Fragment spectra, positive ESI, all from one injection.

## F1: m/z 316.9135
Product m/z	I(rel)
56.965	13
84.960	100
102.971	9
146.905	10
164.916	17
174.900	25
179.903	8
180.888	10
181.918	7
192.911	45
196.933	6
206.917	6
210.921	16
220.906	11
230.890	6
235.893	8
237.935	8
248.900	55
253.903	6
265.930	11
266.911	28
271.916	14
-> Reads as inorganic or metal-containing ion. Eluted at 1400 s.

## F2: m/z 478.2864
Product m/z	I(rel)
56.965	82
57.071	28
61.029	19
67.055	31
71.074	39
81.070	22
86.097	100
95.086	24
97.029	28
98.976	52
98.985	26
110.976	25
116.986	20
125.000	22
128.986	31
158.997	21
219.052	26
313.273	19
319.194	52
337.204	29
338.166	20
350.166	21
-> Low-mass fragments fit 97.029 C5H5O2+, 95.086 C7H11+, 86.097 C5H12N+, 81.070 C6H9+, 67.055 C5H7+, 61.029 C2H5O2+, 57.071 C4H9+. Formula: undetermined. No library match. Eluted at 1394 s.

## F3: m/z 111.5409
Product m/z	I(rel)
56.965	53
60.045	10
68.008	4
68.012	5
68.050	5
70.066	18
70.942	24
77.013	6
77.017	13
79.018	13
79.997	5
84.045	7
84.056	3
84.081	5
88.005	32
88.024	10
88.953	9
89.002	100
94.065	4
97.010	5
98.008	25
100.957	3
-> Formula: undetermined. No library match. Eluted at 1462 s.

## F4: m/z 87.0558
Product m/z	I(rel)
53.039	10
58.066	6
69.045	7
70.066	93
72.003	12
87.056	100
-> Low-mass fragments fit 69.045 C3H5N2+. Formula: undetermined. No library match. Eluted at 1491 s.

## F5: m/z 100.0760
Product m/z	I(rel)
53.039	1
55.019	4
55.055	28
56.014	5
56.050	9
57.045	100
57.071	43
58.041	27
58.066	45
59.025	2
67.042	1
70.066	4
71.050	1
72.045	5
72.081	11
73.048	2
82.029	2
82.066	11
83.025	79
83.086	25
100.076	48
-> Best ion formula, uncertain: C5H10NO+. Eluted at 1427 s.

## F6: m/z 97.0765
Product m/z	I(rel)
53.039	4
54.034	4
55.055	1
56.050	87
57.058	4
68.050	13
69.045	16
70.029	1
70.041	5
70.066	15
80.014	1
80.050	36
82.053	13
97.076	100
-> Losses from the precursor: NH3 to 80.050, HCN to 70.066, C2H4 to 69.045. Low-mass fragments fit 80.050 C5H6N+, 70.066 C4H8N+, 69.045 C3H5N2+, 68.050 C4H6N+, 56.050 C3H6N+. Formula: undetermined. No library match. Eluted at 1433 s.

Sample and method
Organism: Arabidopsis thaliana
Acquired on: Q Exactive
This injection: setting: ambient light; method: C18 reverse phase, positive ESI, Q Exactive; genotype: sulfotransferase 2a mutant; extract: methanol-water (1:1); treatment: wounding; material: leaves; time: 1 h after wounding
Data set: Athaliana WT mutant 0-6h positive mode
MassIVE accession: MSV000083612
